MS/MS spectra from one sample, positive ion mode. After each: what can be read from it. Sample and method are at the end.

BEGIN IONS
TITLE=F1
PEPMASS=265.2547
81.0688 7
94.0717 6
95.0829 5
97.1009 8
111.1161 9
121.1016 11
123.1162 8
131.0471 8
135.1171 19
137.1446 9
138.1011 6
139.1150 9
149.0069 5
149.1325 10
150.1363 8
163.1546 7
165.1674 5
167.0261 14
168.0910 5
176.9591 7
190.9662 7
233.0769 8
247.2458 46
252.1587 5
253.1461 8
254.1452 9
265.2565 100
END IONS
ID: Low-mass fragments fit 149.1325 C11H17+, 135.1171 C10H15+, 121.1016 C9H13+. It comes off at 6.4 min.

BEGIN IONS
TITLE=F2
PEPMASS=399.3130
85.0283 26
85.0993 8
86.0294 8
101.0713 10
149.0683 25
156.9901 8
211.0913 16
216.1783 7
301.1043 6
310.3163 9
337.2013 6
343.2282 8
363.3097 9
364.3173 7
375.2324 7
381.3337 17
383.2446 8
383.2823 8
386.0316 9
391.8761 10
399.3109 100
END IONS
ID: Low-mass fragments fit 101.0713 C4H9N2O+, 85.0283 C4H5O2+. It comes off at 6.5 min.

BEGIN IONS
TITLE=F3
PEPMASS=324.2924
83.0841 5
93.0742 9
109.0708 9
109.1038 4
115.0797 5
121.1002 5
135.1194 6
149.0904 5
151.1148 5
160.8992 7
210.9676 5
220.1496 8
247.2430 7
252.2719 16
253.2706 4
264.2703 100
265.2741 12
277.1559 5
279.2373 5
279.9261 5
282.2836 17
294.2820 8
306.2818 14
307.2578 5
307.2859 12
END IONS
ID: Composition C20H38NO2+; not identified further. A better scan would help confirm this. It comes off at 6.2 min.
Assigned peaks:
  306.2818: C20H36NO+ (loss of H2O)
  264.2703: C18H34N+ (loss of C2H4O2)
  247.2430: C18H31+ (loss of C2H7NO2)
  121.1002: C9H13+

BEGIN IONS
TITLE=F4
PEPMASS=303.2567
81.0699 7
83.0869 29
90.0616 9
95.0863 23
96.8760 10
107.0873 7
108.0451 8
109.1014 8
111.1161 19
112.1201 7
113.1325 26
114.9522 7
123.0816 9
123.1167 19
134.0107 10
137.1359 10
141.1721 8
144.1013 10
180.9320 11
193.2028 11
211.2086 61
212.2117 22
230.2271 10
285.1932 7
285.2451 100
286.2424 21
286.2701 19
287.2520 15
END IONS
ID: Losses from the precursor: H2O to 285.2451. Low-mass fragments fit 113.1325 C8H17+, 111.1161 C8H15+, 95.0863 C7H11+, 81.0699 C6H9+. It comes off at 6.4 min.

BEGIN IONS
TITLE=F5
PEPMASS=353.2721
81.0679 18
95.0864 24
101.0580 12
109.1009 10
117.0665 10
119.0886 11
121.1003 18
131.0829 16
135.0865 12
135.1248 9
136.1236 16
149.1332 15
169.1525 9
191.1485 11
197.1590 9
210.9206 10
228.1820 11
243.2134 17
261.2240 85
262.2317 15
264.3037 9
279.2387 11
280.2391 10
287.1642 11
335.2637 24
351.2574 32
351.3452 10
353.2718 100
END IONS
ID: Composition C21H37O4+; not identified further. A better scan would help confirm this. It comes off at 6.3 min.

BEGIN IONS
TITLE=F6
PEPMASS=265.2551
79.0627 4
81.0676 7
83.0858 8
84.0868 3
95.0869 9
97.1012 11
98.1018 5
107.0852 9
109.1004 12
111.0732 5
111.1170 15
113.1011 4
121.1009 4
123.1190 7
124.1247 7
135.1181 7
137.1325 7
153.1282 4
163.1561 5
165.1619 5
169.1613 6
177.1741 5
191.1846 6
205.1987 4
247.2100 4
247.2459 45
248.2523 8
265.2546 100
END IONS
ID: Composition C18H33O+; not identified further. A better scan would help confirm this. It comes off at 6.3 min.

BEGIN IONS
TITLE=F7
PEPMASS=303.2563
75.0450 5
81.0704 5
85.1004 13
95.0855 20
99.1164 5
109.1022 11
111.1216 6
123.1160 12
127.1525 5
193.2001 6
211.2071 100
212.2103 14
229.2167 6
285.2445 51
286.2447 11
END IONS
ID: A weak lead: MG 14:0, C17H34O4, [M+H]+. It comes off at 6.4 min.
Assigned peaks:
  285.2445: C17H33O3+ (loss of H2O)
  229.2167: C14H29O2+ (loss of C3H6O2)
  211.2071: C14H27O+ (loss of C3H8O3)
  123.1160: C9H15+
  109.1022: C8H13+
  99.1164: C7H15+
  95.0855: C7H11+
  85.1004: C6H13+
  81.0704: C6H9+
  75.0450: C3H7O2+

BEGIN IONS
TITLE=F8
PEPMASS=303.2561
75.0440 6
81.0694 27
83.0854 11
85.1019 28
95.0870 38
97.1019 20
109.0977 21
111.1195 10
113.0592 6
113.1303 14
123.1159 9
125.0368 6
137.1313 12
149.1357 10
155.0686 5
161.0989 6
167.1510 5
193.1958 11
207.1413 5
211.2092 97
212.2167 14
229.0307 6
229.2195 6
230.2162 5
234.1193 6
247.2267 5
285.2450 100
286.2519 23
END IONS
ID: Losses from the precursor: H2O to 285.2450. Low-mass fragments fit 97.1019 C7H13+, 85.1019 C6H13+, 83.0854 C6H11+, 75.0440 C3H7O2+. It comes off at 6.3 min.

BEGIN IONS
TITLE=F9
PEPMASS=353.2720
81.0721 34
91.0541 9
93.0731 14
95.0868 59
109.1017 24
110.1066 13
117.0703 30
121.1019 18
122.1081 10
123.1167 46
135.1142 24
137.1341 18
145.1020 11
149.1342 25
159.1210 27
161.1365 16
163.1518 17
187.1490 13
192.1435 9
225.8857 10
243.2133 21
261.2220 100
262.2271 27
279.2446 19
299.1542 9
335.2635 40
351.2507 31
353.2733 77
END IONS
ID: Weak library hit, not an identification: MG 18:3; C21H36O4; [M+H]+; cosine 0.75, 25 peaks. Low-mass fragments fit 145.1020 C11H13+, 123.1167 C9H15+, 121.1019 C9H13+, 117.0703 C9H9+, 109.1017 C8H13+, 95.0868 C7H11+, 91.0541 C7H7+. It comes off at 6.3 min.

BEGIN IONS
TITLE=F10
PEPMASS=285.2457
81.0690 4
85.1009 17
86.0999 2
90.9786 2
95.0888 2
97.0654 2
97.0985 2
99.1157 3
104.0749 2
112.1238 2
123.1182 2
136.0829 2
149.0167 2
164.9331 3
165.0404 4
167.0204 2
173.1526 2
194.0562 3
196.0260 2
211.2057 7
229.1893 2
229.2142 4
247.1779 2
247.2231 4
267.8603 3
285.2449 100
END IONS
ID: Low-mass fragments fit 123.1182 C9H15+, 85.1009 C6H13+. It comes off at 6.3 min.

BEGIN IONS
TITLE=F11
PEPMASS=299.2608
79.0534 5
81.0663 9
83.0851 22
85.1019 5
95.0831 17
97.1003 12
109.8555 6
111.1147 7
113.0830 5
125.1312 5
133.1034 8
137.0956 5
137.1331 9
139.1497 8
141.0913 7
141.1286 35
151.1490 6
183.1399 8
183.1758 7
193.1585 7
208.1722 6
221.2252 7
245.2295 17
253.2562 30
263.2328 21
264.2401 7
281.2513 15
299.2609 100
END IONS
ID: Composition C18H35O3+; not identified further. A better scan would help confirm this. It comes off at 6.5 min.

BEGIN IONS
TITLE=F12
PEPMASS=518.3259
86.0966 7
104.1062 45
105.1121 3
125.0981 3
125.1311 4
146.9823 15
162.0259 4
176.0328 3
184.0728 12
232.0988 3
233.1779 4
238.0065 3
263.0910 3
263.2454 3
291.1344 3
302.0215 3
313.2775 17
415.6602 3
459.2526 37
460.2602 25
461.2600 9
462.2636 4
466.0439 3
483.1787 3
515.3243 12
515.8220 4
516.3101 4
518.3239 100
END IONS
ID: A weak lead: LPC 16:0, C24H50NO7P, [M+Na]+. A better scan would help confirm this. It comes off at 6.2 min.
Assigned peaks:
  518.3239: precursor
  146.9823: C2H5NaO4P+
  104.1062: C5H14NO+
  86.0966: C5H12N+

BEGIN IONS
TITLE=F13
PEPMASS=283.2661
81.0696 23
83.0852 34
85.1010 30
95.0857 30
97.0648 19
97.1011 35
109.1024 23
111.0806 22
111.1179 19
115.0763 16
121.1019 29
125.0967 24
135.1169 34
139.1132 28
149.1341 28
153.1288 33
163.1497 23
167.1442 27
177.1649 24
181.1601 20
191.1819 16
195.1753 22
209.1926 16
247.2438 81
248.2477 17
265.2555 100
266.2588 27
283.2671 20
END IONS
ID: Composition C18H35O2+; not identified further. It comes off at 6.3 min.
Assigned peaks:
  247.2438: C18H31+ (loss of 2 H2O)
  195.1753: C13H23O+ (loss of C5H12O)
  181.1601: C12H21O+
  167.1442: C11H19O+
  153.1288: C10H17O+
  135.1169: C10H15+
  125.0967: C8H13O+
  121.1019: C9H13+
  115.0763: C6H11O2+
  111.1179: C8H15+
  111.0806: C7H11O+
  109.1024: C8H13+
  97.1011: C7H13+
  97.0648: C6H9O+
  95.0857: C7H11+
  85.1010: C6H13+
  83.0852: C6H11+
  81.0696: C6H9+

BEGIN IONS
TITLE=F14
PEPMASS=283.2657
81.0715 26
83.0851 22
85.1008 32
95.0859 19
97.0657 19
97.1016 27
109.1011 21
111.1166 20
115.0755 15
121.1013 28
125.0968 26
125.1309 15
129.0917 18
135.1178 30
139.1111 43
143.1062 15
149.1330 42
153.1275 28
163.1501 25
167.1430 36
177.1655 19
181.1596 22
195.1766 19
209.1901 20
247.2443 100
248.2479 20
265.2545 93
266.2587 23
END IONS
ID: Composition C18H35O2+; not identified further. It comes off at 6.4 min.
Assigned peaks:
  265.2545: C18H33O+ (loss of H2O)
  209.1901: C14H25O+ (loss of C4H10O)
  181.1596: C12H21O+
  167.1430: C11H19O+
  153.1275: C10H17O+
  149.1330: C11H17+
  143.1062: C8H15O2+
  139.1111: C9H15O+
  135.1178: C10H15+
  129.0917: C7H13O2+
  125.0968: C8H13O+
  121.1013: C9H13+
  115.0755: C6H11O2+
  111.1166: C8H15+
  109.1011: C8H13+
  97.1016: C7H13+
  97.0657: C6H9O+
  95.0859: C7H11+
  85.1008: C6H13+
  83.0851: C6H11+

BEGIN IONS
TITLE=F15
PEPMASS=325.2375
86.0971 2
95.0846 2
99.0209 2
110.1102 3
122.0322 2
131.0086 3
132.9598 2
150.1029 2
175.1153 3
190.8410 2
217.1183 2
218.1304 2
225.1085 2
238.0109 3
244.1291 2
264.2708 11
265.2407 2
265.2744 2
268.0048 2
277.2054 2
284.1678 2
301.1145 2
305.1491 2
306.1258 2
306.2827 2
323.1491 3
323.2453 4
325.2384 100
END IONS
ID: Low-mass fragments fit 86.0971 C5H12N+. Possible markers: 86.0971 (leucine or isoleucine immonium). It comes off at 6.3 min.

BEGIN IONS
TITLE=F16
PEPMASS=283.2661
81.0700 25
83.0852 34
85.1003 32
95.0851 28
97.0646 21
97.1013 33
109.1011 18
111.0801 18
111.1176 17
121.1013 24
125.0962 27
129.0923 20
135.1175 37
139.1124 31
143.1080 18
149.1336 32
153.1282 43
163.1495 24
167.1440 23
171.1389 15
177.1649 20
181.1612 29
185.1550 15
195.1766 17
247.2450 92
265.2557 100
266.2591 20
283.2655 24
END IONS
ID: Composition C18H35O2+; not identified further. It comes off at 6.3 min.
Assigned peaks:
  283.2655: precursor
  185.1550: C11H21O2+ (loss of C7H14)
  171.1389: C10H19O2+
  167.1440: C11H19O+
  153.1282: C10H17O+
  149.1336: C11H17+
  139.1124: C9H15O+
  135.1175: C10H15+
  129.0923: C7H13O2+
  125.0962: C8H13O+
  121.1013: C9H13+
  111.1176: C8H15+
  111.0801: C7H11O+
  109.1011: C8H13+
  97.1013: C7H13+
  97.0646: C6H9O+
  95.0851: C7H11+
  85.1003: C6H13+
  83.0852: C6H11+
  81.0700: C6H9+

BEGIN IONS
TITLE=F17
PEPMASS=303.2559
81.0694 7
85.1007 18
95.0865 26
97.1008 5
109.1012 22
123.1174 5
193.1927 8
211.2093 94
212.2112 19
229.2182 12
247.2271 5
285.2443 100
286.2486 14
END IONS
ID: A weak lead: MG 14:0, C17H34O4, [M+H]+. It comes off at 6.4 min.
Assigned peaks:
  285.2443: C17H33O3+ (loss of H2O)
  247.2271: C14H31O3+ (loss of C3H4O)
  229.2182: C14H29O2+ (loss of C3H6O2)
  123.1174: C9H15+
  109.1012: C8H13+
  97.1008: C7H13+
  95.0865: C7H11+
  85.1007: C6H13+
  81.0694: C6H9+

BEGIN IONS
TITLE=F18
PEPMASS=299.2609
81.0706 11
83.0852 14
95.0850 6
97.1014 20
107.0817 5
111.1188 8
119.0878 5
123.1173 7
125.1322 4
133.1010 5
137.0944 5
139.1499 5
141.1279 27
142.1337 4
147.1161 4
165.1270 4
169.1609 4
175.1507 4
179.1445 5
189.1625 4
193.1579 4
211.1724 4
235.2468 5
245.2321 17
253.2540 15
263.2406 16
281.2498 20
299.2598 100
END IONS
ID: C18H35O3+; most likely C18H34O3 as [M+H]+. No structure assigned. It comes off at 6.5 min.
Candidates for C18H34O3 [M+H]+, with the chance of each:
  10-Oxooctadecanoic acid, CCCCCCCCC(=O)CCCCCCCCC(=O)O, p=26%
  FA 18:1+1O, CCCCCCCCC1OC1CCCCCCCC(=O)O, p=5%
  something else, p=69%
Assigned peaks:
  299.2598: precursor
  281.2498: C18H33O2+ (loss of H2O)
  253.2540: C17H33O+ (loss of CH2O2)
  147.1161: C11H15+
  141.1279: C9H17O+
  133.1010: C10H13+
  125.1322: C9H17+
  123.1173: C9H15+
  97.1014: C7H13+
  95.0850: C7H11+
  83.0852: C6H11+
  81.0706: C6H9+

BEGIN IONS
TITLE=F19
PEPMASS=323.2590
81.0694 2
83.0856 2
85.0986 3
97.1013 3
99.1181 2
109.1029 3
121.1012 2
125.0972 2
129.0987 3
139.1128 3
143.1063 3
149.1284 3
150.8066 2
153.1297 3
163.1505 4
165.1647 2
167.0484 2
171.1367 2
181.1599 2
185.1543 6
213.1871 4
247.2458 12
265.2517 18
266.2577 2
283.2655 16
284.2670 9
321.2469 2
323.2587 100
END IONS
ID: Composition C20H35O3+; not identified further. A better scan would help confirm this. It comes off at 6.3 min.
Candidates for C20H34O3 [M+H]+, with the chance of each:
  oxiren-2-yl (Z)-octadec-9-enoate, CCCCCCCCC=CCCCCCCCC(=O)OC1=CO1, p=19%
  3-[(E)-hexadec-1-enyl]oxolane-2,5-dione, CCCCCCCCCCCCCCC=CC1CC(=O)OC1=O, p=9%
  3-hexadec-8-enyloxolane-2,5-dione, CCCCCCCC=CCCCCCCCC1CC(=O)OC1=O, p=3%
  something else, p=69%
Assigned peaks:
  323.2587: precursor
  265.2517: C18H33O+ (loss of C2H2O2)
  185.1543: C11H21O2+
  181.1599: C12H21O+
  171.1367: C10H19O2+
  165.1647: C12H21+
  143.1063: C8H15O2+
  139.1128: C9H15O+
  125.0972: C8H13O+
  121.1012: C9H13+
  99.1181: C7H15+
  97.1013: C7H13+
  83.0856: C6H11+
  81.0694: C6H9+

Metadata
Sample origin: Homo sapiens
MS platform: impact
Method: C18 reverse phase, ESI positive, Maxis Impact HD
Time: day 0
Clinical group: healthy
Material: feces
Extract: ethanol-water (9:1)
Study: Malawi Legume Study
MassIVE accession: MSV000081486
